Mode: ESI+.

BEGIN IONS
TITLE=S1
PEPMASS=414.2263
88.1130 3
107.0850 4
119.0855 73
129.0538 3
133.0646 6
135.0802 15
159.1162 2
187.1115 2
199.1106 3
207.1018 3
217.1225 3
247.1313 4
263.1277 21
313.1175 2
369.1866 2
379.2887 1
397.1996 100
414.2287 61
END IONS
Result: Likely formula C24H28O5 ([M+NH4]+, ion C24H32NO5+). Retention 54 s.
Annotated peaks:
107.0850 C8H11+
119.0855 C9H11+
133.0646 C9H9O+
135.0802 C9H11O+
247.1313 C15H19O3+ loss of C9H13NO2
263.1277 C15H19O4+ loss of C9H13NO
397.1996 C24H29O5+ loss of NH3
414.2287 C24H32NO5+ (precursor)

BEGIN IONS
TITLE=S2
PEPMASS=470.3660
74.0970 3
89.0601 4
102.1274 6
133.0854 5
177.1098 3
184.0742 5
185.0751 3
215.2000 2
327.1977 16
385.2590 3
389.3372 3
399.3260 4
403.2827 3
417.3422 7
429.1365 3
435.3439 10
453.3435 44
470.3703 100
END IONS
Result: Tentative composition C23H52NO8+. A better scan would help confirm this. Retention 55 s.
Possible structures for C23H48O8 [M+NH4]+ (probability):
CCCCCCCCCOCCOCCOCCOCCOCCOCCOCCO: 24%
none of these: 76%
Annotated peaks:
89.0601 C4H9O2+
133.0854 C6H13O3+
215.2000 C13H27O2+
453.3435 C23H49O8+ loss of NH3
470.3703 C23H52NO8+ (precursor)

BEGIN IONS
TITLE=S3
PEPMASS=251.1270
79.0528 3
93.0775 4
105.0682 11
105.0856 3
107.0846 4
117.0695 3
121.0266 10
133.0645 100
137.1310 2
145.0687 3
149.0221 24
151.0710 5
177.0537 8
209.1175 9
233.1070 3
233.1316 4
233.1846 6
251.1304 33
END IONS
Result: Tentative composition C14H19O4+. A better scan would help confirm this. Retention 56 s.
Annotated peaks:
107.0846 C8H11+ loss of C6H8O4
133.0645 C9H9O+ loss of C5H10O3
177.0537 C10H9O3+ loss of C4H10O
209.1175 C12H17O3+ loss of C2H2O
251.1304 C14H19O4+ (precursor)

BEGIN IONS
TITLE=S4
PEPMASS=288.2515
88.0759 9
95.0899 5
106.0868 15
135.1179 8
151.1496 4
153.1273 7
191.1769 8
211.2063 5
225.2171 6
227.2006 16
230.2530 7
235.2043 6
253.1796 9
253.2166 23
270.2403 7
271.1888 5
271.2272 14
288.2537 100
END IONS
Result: Tentative composition C16H34NO3+. A better scan would help confirm this. Retention 56 s.
Annotated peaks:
88.0759 C4H10NO+
106.0868 C4H12NO2+ loss of C12H22O
153.1273 C10H17O+ loss of C6H17NO2
211.2063 C14H27O+ loss of C2H7NO2
227.2006 C14H27O2+ loss of C2H7NO
235.2043 C16H27O+ loss of 2 H2O + NH3
253.2166 C16H29O2+ loss of H2O + NH3
271.2272 C16H31O3+ loss of NH3
288.2537 C16H34NO3+ (precursor)

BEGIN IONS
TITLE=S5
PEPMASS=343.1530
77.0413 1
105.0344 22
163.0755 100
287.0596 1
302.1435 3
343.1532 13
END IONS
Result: [M+H]+ of C20H22O5; best candidate, uncertain: Di(propylene glycol) dibenzoate, CC(COCC(C)OC(=O)c1ccccc1)OC(=O)c1ccccc1. Likely class: Benzene and substituted derivatives. Retention 56 s.
Possible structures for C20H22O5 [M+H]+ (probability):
Di(propylene glycol) dibenzoate, CC(COCC(C)OC(=O)c1ccccc1)OC(=O)c1ccccc1: 69%
2-(2-benzoyloxypropoxy)propyl benzoate, CC(COC(=O)c1ccccc1)OCC(C)OC(=O)c1ccccc1: 9%
3-(3-benzoyloxypropoxy)propyl benzoate, O=C(OCCCOCCCOC(=O)c1ccccc1)c1ccccc1: 8%
2-(1-benzoyloxypropan-2-yloxy)propyl benzoate, CC(COC(=O)c1ccccc1)OC(C)COC(=O)c1ccccc1: 8%
none of these: 6%
Annotated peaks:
105.0344 C7H5O+
163.0755 C10H11O2+ loss of C10H12O3
343.1532 C20H23O5+ (precursor)

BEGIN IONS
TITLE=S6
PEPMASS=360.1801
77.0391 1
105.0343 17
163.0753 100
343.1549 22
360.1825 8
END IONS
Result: Tentatively Di(propylene glycol) dibenzoate, CC(COCC(C)OC(=O)c1ccccc1)OC(=O)c1ccccc1 or a related isomer (C20H22O5, [M+NH4]+). Retention 57 s.
Possible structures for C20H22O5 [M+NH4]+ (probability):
Di(propylene glycol) dibenzoate, CC(COCC(C)OC(=O)c1ccccc1)OC(=O)c1ccccc1: 40%
3-(3-benzoyloxypropoxy)propyl benzoate, O=C(OCCCOCCCOC(=O)c1ccccc1)c1ccccc1: 8%
2-(2-benzoyloxypropoxy)propyl benzoate, CC(COC(=O)c1ccccc1)OCC(C)OC(=O)c1ccccc1: 4%
2-(1-benzoyloxypropan-2-yloxy)propyl benzoate, CC(COC(=O)c1ccccc1)OC(C)COC(=O)c1ccccc1: 3%
none of these: 45%
Annotated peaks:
105.0343 C7H5O+
163.0753 C10H11O2+ loss of C10H15NO3
343.1549 C20H23O5+ loss of NH3
360.1825 C20H26NO5+ (precursor)

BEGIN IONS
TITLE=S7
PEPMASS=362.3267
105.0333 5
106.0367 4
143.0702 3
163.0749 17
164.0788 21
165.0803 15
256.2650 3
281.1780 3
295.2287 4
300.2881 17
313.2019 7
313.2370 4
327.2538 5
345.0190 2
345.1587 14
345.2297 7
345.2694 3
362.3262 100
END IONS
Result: Tentative composition C20H44NO4+. Retention 59 s.

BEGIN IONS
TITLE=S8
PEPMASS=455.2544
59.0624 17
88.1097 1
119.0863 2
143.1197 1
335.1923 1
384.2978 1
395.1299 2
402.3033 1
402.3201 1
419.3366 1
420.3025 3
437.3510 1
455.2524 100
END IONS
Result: Tentative composition C26H35N2O5+. Another ion of the same compound would help confirm this. Retention 60 s.

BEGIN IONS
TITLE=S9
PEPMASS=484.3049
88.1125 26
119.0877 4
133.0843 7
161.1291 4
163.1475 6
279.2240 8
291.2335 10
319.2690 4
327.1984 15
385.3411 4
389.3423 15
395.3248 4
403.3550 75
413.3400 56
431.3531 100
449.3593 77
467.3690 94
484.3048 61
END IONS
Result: By mass alone: 163.1475 C12H19+, 88.1125 C5H14N+. No confident formula. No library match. Retention 60 s.

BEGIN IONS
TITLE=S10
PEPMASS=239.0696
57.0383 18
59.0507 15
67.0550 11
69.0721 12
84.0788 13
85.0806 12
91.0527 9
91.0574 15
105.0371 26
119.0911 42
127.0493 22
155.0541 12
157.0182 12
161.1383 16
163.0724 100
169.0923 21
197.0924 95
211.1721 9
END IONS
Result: Tentative composition C15H11O3+. This spectrum alone may not be enough to confirm it. Retention 61 s.

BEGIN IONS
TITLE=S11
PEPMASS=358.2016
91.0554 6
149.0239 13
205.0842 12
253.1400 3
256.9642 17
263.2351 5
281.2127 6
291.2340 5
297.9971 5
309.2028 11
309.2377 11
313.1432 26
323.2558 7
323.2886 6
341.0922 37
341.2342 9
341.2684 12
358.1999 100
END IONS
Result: Tentative composition C21H28NO4+. This spectrum alone may not be enough to confirm it. Retention 62 s.

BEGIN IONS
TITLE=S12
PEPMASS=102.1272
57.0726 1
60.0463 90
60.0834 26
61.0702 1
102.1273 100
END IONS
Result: Tentative composition C6H16N+. Retention 64 s.

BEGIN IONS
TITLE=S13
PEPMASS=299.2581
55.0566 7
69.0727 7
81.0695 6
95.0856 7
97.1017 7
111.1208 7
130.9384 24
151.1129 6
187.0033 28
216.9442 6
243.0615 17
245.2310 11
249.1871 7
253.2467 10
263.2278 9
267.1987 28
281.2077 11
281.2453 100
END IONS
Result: Ion formula C18H35O3+; adduct and structure open. Retention 64 s.

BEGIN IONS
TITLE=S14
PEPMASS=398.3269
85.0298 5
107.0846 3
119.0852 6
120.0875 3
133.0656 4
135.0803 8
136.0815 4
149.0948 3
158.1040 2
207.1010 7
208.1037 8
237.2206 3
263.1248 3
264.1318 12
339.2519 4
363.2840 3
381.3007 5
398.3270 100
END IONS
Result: Tentative composition C23H44NO4+. Retention 65 s.

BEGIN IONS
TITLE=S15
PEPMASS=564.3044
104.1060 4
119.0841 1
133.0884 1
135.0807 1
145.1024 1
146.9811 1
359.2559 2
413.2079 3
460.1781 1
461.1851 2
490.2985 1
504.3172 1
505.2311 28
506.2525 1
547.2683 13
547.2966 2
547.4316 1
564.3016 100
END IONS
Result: Precursor loses C3H9N to 505.2311. By mass alone: 104.1060 C5H14NO+. No confident formula. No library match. Retention 66 s.

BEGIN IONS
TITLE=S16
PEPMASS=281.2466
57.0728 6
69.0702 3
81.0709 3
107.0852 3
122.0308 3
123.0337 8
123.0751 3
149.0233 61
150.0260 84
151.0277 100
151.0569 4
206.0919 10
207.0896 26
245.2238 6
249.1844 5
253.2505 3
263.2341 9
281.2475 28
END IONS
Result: Tentative composition C18H33O2+. Another ion of the same compound would help confirm this. Much of the strong signal is not assigned to this ion. Retention 67 s.

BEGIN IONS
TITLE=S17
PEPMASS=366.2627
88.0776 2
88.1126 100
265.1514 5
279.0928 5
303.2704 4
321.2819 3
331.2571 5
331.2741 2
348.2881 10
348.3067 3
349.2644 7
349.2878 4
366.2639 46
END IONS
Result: Tentative composition C19H37NNaO4+. Another ion of the same compound would help confirm this. Retention 67 s.
Annotated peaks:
88.1126 C5H14N+
366.2639 C19H37NNaO4+ (precursor)

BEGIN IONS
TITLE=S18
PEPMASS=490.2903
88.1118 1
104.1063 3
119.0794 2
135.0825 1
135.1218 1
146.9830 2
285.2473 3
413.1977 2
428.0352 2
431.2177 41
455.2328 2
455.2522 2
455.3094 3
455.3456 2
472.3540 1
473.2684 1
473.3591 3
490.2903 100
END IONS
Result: Tentatively the lipid LPC 14:0 (C22H46NO7P, [M+Na]+). Another ion of the same compound would help confirm this. Retention 68 s.
Annotated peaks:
104.1063 C5H14NO+
146.9830 C4H4O4P+
431.2177 C19H37NaO7P+ loss of C3H9N
490.2903 C22H46NNaO7P+ (precursor)

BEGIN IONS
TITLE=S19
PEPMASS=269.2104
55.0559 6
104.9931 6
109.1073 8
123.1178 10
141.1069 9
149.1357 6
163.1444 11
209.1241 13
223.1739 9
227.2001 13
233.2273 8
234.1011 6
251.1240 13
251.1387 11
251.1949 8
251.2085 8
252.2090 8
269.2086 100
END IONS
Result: Precursor loses C2H2O to 227.2001. By mass alone: 123.1178 C9H15+. No confident formula. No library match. Retention 69 s.

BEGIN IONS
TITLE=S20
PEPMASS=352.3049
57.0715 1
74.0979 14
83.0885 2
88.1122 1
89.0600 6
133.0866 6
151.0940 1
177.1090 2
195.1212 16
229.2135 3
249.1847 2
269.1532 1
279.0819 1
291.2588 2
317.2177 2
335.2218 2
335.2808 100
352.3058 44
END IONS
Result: Tentative composition C18H42NO5+. This spectrum alone may not be enough to confirm it. Retention 69 s.
Possible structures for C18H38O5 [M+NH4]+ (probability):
2-[2-[2-(2-decoxyethoxy)ethoxy]ethoxy]ethanol, CCCCCCCCCCOCCOCCOCCOCCO: 17%
2-[2-[2-(2-decan-2-yloxyethoxy)ethoxy]ethoxy]ethanol, CCCCCCCCC(C)OCCOCCOCCOCCO: 10%
none of these: 73%
Annotated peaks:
335.2808 C18H39O5+ loss of NH3
352.3058 C18H42NO5+ (precursor)

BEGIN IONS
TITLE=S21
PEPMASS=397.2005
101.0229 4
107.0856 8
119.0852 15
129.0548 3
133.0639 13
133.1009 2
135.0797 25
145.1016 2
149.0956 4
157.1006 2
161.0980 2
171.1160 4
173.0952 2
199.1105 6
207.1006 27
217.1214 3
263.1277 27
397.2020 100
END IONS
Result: Tentative composition C24H29O5+. Retention 70 s.
Possible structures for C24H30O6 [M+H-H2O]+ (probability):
Dimethyldibenzylidene sorbitol, Cc1ccc(C2OC3COC(c4ccc(C)c(C)c4)OC3C(C(O)CO)O2)cc1C: 10%
Cc1cc(C)cc(C2OC3COC(c4cc(C)cc(C)c4)OC3C(C(O)CO)O2)c1: 3%
none of these: 87%
Annotated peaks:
101.0229 C4H5O3+
107.0856 C8H11+
119.0852 C9H11+
129.0548 C6H9O3+
133.0639 C9H9O+
133.1009 C10H13+
135.0797 C9H11O+
145.1016 C11H13+
149.0956 C10H13O+
157.1006 C12H13+
171.1160 C13H15+
173.0952 C12H13O+
199.1105 C14H15O+ loss of C10H14O4
207.1006 C12H15O3+ loss of C12H14O2
217.1214 C14H17O2+ loss of C10H12O3
263.1277 C15H19O4+ loss of C9H10O
397.2020 C24H29O5+ (precursor)

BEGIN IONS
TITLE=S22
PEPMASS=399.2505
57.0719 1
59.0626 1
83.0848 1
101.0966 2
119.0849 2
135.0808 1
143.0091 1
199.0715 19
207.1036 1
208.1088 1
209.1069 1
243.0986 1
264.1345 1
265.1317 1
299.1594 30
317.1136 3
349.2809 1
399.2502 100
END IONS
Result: Ion formula C18H40O7P+; adduct and structure open. A better scan would help confirm this. Retention 70 s.

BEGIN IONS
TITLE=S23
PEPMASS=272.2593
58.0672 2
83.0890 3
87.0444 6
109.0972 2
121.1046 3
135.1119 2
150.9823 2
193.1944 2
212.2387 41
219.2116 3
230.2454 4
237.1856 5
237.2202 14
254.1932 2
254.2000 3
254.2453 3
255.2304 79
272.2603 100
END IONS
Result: Ion formula C16H34NO2+; adduct and structure open. A better scan would help confirm this. Retention 71 s.
Annotated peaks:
87.0444 C4H7O2+ loss of C12H27N
219.2116 C16H27+ loss of 2 H2O + NH3
237.2202 C16H29O+ loss of H2O + NH3
255.2304 C16H31O2+ loss of NH3
272.2603 C16H34NO2+ (precursor)

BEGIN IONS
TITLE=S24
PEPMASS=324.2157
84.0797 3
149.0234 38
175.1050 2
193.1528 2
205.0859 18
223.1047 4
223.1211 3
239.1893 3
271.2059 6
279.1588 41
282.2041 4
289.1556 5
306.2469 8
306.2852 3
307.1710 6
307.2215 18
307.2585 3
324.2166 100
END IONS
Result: Tentative composition C18H30NO4+. A better scan would help confirm this. Retention 71 s.
Annotated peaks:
149.0234 C8H5O3+ loss of C10H25NO
279.1588 C16H23O4+ loss of C2H7N
324.2166 C18H30NO4+ (precursor)

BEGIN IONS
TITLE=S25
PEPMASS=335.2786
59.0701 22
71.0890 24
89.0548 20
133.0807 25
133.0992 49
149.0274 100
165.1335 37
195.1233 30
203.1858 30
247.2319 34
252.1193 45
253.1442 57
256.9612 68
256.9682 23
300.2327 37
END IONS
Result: Tentative composition C18H39O5+. A better scan would help confirm this. Retention 72 s.

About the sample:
This injection: run type: pooled QC; method: positive mode QTOF lipidomics
Data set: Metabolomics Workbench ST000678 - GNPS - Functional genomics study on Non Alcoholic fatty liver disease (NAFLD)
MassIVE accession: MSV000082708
